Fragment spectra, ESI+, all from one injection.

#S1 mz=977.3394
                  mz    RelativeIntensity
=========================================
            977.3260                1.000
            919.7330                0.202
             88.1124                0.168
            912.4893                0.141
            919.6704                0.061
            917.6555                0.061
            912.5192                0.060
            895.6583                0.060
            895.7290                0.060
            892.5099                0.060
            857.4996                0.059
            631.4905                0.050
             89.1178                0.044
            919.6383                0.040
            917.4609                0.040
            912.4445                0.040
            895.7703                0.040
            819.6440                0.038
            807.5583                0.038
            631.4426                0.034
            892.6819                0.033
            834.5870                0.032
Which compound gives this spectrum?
Fragments with one fitting formula: 88.1124 C5H14N+. It comes off at 9.4 min.

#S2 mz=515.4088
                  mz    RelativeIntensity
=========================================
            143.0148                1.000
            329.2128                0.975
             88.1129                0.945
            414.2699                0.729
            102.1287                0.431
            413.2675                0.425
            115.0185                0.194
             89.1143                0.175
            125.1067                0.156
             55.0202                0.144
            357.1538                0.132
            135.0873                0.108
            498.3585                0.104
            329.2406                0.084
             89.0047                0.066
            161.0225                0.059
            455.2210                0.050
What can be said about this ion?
Fragments with one fitting formula: 125.1067 C7H13N2+, 102.1287 C6H16N+, 88.1129 C5H14N+. It comes off at 9.5 min.

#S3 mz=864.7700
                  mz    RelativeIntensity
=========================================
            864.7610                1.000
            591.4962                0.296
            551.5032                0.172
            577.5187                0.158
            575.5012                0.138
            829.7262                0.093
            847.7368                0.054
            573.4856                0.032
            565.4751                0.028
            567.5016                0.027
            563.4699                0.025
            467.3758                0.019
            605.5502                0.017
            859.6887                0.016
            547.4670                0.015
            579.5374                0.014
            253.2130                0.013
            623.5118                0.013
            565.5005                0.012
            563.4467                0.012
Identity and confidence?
Tentative composition C53H102NO7+. It comes off at 9.7 min.
Peak formulas, by exact mass: 467.3758: C28H51O5+ | 551.5032: C35H67O4+ | 563.4699: C35H63O5+ | 567.5016: C35H67O5+ | 575.5012: C37H67O4+ | 577.5187: C37H69O4+ | 579.5374: C37H71O4+ | 591.4962: C37H67O5+ | 605.5502: C39H73O4+ | 829.7262: C53H97O6+ (H2O + NH3 lost) | 847.7368: C53H99O7+ (NH3 lost) | 864.7610: precursor

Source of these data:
Organism or sample type: Rattus norvegicus
This injection: material: plasma; treatment: untrained control; strain: low capacity runner (LCR); sex: Male; time: 14 week of age; method: RP LC-QTOF
Study: Metabolomics Workbench ST000759 - GNPS - Age and exercise effect on metabolomics in rats
Keywords: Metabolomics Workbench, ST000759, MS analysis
